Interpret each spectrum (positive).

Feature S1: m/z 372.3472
strong (>30%): 69.0707 [C5H9+] 81.0706 [C6H9+] 83.0862 [C6H11+] 91.0581 95.0861 [C7H11+] 97.1017 [C7H13+] 109.1016 [C8H13+]
medium (5-30%): 57.0708 [C4H9+] 73.0475 111.1172 [C8H15+] 121.1014 123.0805 123.1170 286.0091 287.0073 319.2982 [C22H39O+] 356.0699 357.0665
What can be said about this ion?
Ion formula C22H46NO3+; adduct and structure open. This scan alone may not settle the call. Retention time: 633 s.

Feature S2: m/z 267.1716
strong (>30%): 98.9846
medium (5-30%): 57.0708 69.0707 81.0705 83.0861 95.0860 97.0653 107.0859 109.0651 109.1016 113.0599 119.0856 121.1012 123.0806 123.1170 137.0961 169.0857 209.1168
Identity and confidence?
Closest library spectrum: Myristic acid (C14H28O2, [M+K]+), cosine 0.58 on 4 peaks; too weak to name it. Candidate ion formulas, none certain: C12H28O4P+, score 0.39; C14H28KO2+, score 0.09. Small ions: 119.0856 C9H11+, 109.1016 C8H13+, 107.0859 C8H11+, 95.0860 C7H11+, 83.0861 C6H11+, 81.0705 C6H9+, 69.0707 C5H9+, 57.0708 C4H9+. Retention time: 637 s.

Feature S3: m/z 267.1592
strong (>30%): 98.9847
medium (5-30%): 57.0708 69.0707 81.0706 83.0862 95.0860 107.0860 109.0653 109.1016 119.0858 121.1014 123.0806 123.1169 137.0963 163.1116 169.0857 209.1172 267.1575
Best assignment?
Ion formula C15H23O4+; adduct and structure open. Much of the strong signal is not assigned to this ion. Retention time: 639 s.

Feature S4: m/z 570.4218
strong (>30%): 227.2007 [C14H27O2+]
medium (5-30%): 89.0604 [C4H9O2+] 133.0861 [C6H13O3+] 228.2040
weak (<5%): 57.0708 95.0863 97.0654 109.1017 121.1015 123.0809 123.1169 177.1128 371.2274
Best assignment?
[M+NH4]+ of C28H56O10; probably CCCCCCCCCCCC(=O)OCCOCCOCCOCCOCCOCCOCCOCCO or a near isomer. Retention time: 649 s.
Chance of each structure for C28H56O10 [M+NH4]+: CCCCCCCCCCCC(=O)OCCOCCOCCOCCOCCOCCOCCOCCO (0.74); none of these (0.26)

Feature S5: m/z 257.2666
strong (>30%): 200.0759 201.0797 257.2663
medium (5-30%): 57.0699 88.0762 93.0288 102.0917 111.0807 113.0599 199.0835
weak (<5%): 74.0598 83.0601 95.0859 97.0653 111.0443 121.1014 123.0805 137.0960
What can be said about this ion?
Small ions: 57.0699 C4H9+. Retention time: 671 s.

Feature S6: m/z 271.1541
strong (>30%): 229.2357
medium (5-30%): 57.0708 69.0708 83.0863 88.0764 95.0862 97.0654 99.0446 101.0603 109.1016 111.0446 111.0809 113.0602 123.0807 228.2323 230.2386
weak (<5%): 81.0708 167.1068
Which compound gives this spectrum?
Small ions: 109.1016 C8H13+, 95.0862 C7H11+, 88.0764 C4H10NO+, 83.0863 C6H11+, 69.0708 C5H9+, 57.0708 C4H9+. Retention time: 687 s.

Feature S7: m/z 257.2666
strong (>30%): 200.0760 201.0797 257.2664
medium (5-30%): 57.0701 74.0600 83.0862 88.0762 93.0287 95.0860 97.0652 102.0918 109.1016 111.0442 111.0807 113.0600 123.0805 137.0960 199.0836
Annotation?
Ion formula probably C16H34NO+. The selected precursor is its M+1 isotope peak. Retention time: 695 s.

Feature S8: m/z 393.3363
strong (>30%): 57.0708 [C4H9+] 69.0707 [C5H9+] 71.0863 [C5H11+] 81.0706 [C6H9+] 83.0862 [C6H11+] 89.0603 95.0860 [C7H11+] 97.0653 [C6H9O+] 109.1015 [C8H13+] 121.1014 123.0806 123.1170 133.0860 137.0960 195.1226
medium (5-30%): 85.1018 [C6H13+] 97.1016 [C7H13+] 107.0859 [C8H11+]
Identity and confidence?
Ion formula probably C25H45O3+. Retention time: 705 s.

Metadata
Method: laboratory 12
Run type: blank
Dataset: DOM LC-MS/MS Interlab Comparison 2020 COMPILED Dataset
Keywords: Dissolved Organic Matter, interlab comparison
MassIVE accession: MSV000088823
